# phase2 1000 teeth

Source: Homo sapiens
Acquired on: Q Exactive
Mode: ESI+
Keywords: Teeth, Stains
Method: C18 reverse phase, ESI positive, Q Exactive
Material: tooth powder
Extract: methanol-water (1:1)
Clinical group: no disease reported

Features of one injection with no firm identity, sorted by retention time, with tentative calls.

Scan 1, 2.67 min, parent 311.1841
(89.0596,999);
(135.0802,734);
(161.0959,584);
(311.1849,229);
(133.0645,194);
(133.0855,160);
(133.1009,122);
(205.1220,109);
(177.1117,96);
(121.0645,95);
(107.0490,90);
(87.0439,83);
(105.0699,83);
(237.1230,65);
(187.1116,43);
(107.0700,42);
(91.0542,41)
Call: Ion formula probably C17H27O5+. Confidence 0.58.
Peaks: 87.0439: C4H7O2+; 91.0542: C7H7+; 105.0699: C8H9+; 107.0490: C7H7O+; 107.0700: C4H11O3+; 121.0645: C8H9O+ loss of C9H18O4; 133.0645: C9H9O+ loss of C8H18O4; 133.1009: C10H13+ loss of C7H14O5; 135.0802: C9H11O+ loss of C8H16O4; 161.0959: C11H13O+ loss of C6H14O4; 205.1220: C13H17O2+ loss of C4H10O3; 311.1849: C17H27O5+ (precursor)

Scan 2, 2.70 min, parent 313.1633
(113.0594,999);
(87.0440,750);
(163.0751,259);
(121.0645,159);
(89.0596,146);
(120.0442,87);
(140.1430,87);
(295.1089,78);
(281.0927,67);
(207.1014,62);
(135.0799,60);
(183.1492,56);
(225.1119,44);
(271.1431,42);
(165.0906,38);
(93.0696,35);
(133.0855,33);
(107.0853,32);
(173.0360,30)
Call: Ion formula probably C16H25O6+. Confidence 0.58.
Peaks: 87.0440: C4H7O2+; 89.0596: C4H9O2+; 113.0594: C6H9O2+; 121.0645: C8H9O+ loss of C8H16O5; 135.0799: C9H11O+ loss of C7H14O5; 163.0751: C10H11O2+ loss of C6H14O4; 207.1014: C12H15O3+ loss of C4H10O3; 225.1119: C12H17O4+ loss of C4H8O2

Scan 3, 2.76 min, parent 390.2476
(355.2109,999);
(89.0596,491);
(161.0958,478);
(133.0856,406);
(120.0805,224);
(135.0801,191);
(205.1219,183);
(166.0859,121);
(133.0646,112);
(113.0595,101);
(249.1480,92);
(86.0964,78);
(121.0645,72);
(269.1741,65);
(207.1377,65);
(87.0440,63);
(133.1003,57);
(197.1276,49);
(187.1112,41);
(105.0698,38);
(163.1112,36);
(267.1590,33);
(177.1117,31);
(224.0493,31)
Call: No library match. Formula candidates: C19H36NO7+ 0.83. If C19H36NO7+: main product ions: 355.2109 C19H31O6+, 269.1741 C15H25O4+, 207.1377 C13H19O2+, 205.1219 C13H17O2+, 187.1112 C13H15O+, 166.0859 C9H12NO2+, 161.0958 C11H13O+, 135.0801 C9H11O+, 133.1003 C10H13+, 133.0856 C6H13O3+, 133.0646 C9H9O+, 121.0645 C8H9O+, 113.0595 C6H9O2+, 89.0596 C4H9O2+, 87.0440 C4H7O2+. Precursor loses H2O + NH3 to 355.2109.

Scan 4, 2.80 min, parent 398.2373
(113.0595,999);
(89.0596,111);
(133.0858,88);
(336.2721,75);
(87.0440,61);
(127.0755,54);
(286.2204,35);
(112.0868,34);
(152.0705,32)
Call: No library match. Formula candidates: C17H36NO9+ 0.79. Top candidate: [M+NH4]+ of C17H32O9. If C17H36NO9+: fragments: 133.0858 C6H13O3+, 127.0755 C7H11O2+, 113.0595 C6H9O2+, 89.0596 C4H9O2+, 87.0440 C4H7O2+.

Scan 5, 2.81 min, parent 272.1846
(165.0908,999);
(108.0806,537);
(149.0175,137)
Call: Ion formula probably C14H26NO4+. This scan alone may not settle the call. Some main peaks are unassigned, so the spectrum may be mixed.

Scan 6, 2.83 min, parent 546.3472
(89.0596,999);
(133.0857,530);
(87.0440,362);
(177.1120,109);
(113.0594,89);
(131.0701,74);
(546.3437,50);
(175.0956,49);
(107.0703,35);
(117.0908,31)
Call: Ion C24H52NO12+, likely [M+NH4]+ of C24H48O12; structure open. Likely class: Organooxygen compounds. Confidence 0.88.
Peaks: 87.0440: C4H7O2+; 89.0596: C4H9O2+; 113.0594: C6H9O2+; 131.0701: C6H11O3+; 133.0857: C6H13O3+; 175.0956: C8H15O4+; 177.1120: C8H17O4+; 546.3437: C24H52NO12+ (precursor)
Chance of each structure: 0.32 C=COCCOCCOCCOCCOCCOCCOCCOCCOCCOCCOCCO as [M+NH4]+; 0.07 C1COCCOCCOCCOCCOCCOCCOCCOCCOCCOCCOCCO1 as [M+NH4]+; 0.05 NCCOCCOCCOCCOCCOCCOCCOCCOCCOCCOCCOCCO as [M+H]+; 0.03 C=CCOCC(O)COCCOCCOCCOCCOCCOCCOCCOCCOCCO as [M+NH4]+ (in silico); 0.53 none of these

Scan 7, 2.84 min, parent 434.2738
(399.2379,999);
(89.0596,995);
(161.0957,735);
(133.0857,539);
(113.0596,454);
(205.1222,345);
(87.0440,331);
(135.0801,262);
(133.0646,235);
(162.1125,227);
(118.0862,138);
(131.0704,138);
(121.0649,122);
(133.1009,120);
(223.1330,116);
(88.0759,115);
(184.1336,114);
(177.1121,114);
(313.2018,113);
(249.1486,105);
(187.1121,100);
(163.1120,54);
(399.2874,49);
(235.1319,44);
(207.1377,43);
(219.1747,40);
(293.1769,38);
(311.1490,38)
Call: Ion formula probably C21H40NO8+. This scan alone may not settle the call. Confidence 0.80.
Peaks: 87.0440: C4H7O2+; 89.0596: C4H9O2+; 113.0596: C6H9O2+; 121.0649: C8H9O+; 131.0704: C6H11O3+; 133.0646: C9H9O+; 133.0857: C6H13O3+; 133.1009: C10H13+; 135.0801: C9H11O+; 161.0957: C11H13O+; 162.1125: C7H16NO3+; 163.1120: C11H15O+; 177.1121: C8H17O4+; 184.1336: C10H18NO2+; 187.1121: C13H15O+; 205.1222: C13H17O2+; 207.1377: C13H19O2+; 219.1747: C15H23O+; 223.1330: C13H19O3+; 235.1319: C14H19O3+ loss of C7H21NO5; 313.2018: C20H27NO2+•; 399.2379: C21H35O7+ loss of H2O + NH3

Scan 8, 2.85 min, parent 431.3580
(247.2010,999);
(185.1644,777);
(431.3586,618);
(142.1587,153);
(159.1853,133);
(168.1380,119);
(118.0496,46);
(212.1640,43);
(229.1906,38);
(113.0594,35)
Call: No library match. Formula candidates: C22H47N4O4+ 0.19. Fragments with one fitting formula: 168.1380 C10H18NO+, 159.1853 C9H23N2+, 142.1587 C9H20N+.

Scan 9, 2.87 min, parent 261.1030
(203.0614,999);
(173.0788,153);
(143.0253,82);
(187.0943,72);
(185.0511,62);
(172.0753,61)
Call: Ion formula probably C15H18O2P+. Likely class: Benzene and substituted derivatives. Confidence 0.73.
Peaks: 143.0253: C6H8O2P+ loss of C9H10
Chance of each structure for C15H17O2P [M+H]+: 0.06 2-(diphenylphosphoryl)-2-propanol, CC(C)(O)P(=O)(c1ccccc1)c1ccccc1; 0.04 1-diphenylphosphorylpropan-1-ol, CCC(O)P(=O)(c1ccccc1)c1ccccc1; 0.90 none of these

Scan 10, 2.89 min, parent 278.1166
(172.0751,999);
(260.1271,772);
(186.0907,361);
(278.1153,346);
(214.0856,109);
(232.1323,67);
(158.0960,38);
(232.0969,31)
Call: Ion formula probably C18H16NO2+. Confidence 0.68.
Peaks: 172.0751: C11H10NO+ loss of C7H6O; 186.0907: C12H12NO+ loss of C6H4O; 214.0856: C13H12NO2+ loss of C5H4; 278.1153: C18H16NO2+ (precursor)

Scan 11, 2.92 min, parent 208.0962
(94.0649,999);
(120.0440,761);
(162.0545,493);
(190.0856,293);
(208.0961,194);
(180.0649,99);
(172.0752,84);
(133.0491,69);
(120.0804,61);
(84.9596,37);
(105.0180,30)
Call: Tentatively ethyl 3-anilino-3-oxopropanoate, CCOC(=O)CC(=O)Nc1ccccc1 (C11H13NO3, [M+H]+). Likely class: Benzene and substituted derivatives. Confidence 0.62.
Peaks: 94.0649: C6H8N+ loss of C5H6O3; 120.0440: C7H6NO+ loss of C4H8O2; 120.0804: C8H10N+ loss of C3H4O3; 162.0545: C9H8NO2+ loss of C2H6O; 172.0752: C11H10NO+ loss of 2 H2O; 180.0649: C9H10NO3+ loss of C2H4; 190.0856: C11H12NO2+ loss of H2O; 208.0961: C11H14NO3+ (precursor)
Chance of each structure for C11H13NO3 [M+H]+: 0.62 ethyl 3-anilino-3-oxopropanoate, CCOC(=O)CC(=O)Nc1ccccc1; 0.38 none of these

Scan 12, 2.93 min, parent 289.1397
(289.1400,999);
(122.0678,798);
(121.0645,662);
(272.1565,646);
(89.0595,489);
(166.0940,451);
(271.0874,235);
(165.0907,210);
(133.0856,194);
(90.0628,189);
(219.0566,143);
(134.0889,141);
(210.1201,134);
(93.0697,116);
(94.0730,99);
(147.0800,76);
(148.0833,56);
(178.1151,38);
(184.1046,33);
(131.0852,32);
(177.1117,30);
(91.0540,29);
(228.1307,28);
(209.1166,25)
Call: Ion formula probably C15H22NaO4+. Another ion of the same compound would help confirm this. Some main peaks are unassigned, so the spectrum may be mixed.

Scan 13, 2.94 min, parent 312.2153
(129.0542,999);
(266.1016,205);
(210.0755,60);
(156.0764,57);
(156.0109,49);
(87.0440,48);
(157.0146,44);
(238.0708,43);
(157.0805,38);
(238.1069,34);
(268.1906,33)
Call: Ion formula probably C17H30NO4+. Confidence 0.51.
Peaks: 87.0440: C4H7O2+; 129.0542: C6H9O3+ loss of C11H21NO

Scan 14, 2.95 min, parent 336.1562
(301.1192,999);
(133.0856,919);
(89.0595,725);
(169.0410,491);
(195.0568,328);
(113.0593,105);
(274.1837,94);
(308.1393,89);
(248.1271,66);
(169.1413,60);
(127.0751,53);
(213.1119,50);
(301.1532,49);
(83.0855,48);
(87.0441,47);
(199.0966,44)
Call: Ion formula probably C16H27KNO4+. Another ion of the same compound would help confirm this. Confidence 0.83.
Peaks: 83.0855: C6H11+; 87.0441: C4H7O2+; 113.0593: C6H9O2+; 127.0751: C7H11O2+; 169.0410: C10H10K+ loss of C6H17NO4; 199.0966: C10H15O4+ loss of C6H12KN; 213.1119: C11H17O4+ loss of C5H10KN; 301.1192: C16H22KO3+ loss of H2O + NH3

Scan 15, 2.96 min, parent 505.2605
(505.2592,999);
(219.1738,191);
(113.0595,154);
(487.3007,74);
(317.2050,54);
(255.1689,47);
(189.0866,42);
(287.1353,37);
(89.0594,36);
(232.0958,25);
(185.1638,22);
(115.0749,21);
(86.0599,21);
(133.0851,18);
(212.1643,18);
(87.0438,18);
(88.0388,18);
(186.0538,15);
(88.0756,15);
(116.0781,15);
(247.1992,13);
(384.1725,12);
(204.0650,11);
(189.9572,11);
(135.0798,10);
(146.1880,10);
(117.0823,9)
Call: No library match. Formula: undetermined. Fragments with one fitting formula: 115.0749 C6H11O2+, 113.0595 C6H9O2+, 89.0594 C4H9O2+, 88.0756 C4H10NO+, 88.0388 C3H6NO2+, 87.0438 C4H7O2+, 86.0599 C4H8NO+. Possible markers: 89.0594 (polyethylene glycol unit).

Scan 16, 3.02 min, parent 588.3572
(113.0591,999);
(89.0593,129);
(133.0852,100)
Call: Tentatively C=C(C)C(=O)OCCOCCOCCOCCOCCOCCOCCOCCOCCOCCOCCO (C26H50O13, [M+NH4]+). Confidence 0.69.
Peaks: 89.0593: C4H9O2+; 113.0591: C6H9O2+; 133.0852: C6H13O3+
Chance of each structure for C26H50O13 [M+NH4]+: 0.69 C=C(C)C(=O)OCCOCCOCCOCCOCCOCCOCCOCCOCCOCCOCCO; 0.31 none of these

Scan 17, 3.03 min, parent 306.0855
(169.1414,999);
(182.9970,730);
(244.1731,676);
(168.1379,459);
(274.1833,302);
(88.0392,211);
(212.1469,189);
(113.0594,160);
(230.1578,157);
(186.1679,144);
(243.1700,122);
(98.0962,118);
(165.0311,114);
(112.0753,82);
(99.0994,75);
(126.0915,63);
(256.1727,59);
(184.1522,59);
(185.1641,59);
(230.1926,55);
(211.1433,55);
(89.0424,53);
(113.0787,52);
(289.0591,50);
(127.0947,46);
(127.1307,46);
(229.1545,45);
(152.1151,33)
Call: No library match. Formula: undetermined. Fragments with one fitting formula: 126.0915 C7H12NO+, 113.0594 C6H9O2+, 112.0753 C6H10NO+, 98.0962 C6H12N+, 88.0392 C3H6NO2+.

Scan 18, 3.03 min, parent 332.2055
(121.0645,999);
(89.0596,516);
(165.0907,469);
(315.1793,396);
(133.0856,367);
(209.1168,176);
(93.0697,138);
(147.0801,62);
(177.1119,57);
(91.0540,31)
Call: Likely 2-[2-[2-[2-(2-phenoxyethoxy)ethoxy]ethoxy]ethoxy]ethanol, OCCOCCOCCOCCOCCOc1ccccc1 (C16H26O6, [M+NH4]+). Likely class: Phenol ethers. Confidence 0.76.
Peaks: 89.0596: C4H9O2+; 93.0697: C7H9+; 121.0645: C8H9O+; 133.0856: C6H13O3+ loss of C10H17NO3; 147.0801: C10H11O+ loss of C6H19NO5; 165.0907: C10H13O2+ loss of C6H17NO4; 177.1119: C8H17O4+ loss of C8H13NO2; 315.1793: C16H27O6+ loss of NH3
Chance of each structure for C16H26O6 [M+NH4]+: 0.76 2-[2-[2-[2-(2-phenoxyethoxy)ethoxy]ethoxy]ethoxy]ethanol, OCCOCCOCCOCCOCCOc1ccccc1; 0.24 none of these

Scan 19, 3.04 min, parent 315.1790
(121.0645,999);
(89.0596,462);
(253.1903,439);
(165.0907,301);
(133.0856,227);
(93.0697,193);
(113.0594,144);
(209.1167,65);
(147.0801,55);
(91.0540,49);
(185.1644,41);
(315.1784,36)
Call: Ion C16H27O6+, likely [M+H]+ of C16H26O6; structure open. This scan alone may not settle the call. Confidence 0.72.
Peaks: 89.0596: C4H9O2+; 91.0540: C7H7+; 93.0697: C7H9+; 113.0594: C6H9O2+; 121.0645: C8H9O+ loss of C8H18O5; 133.0856: C6H13O3+ loss of C10H14O3; 147.0801: C10H11O+ loss of C6H16O5; 165.0907: C10H13O2+ loss of C6H14O4; 209.1167: C12H17O3+ loss of C4H10O3; 315.1784: C16H27O6+ (precursor)
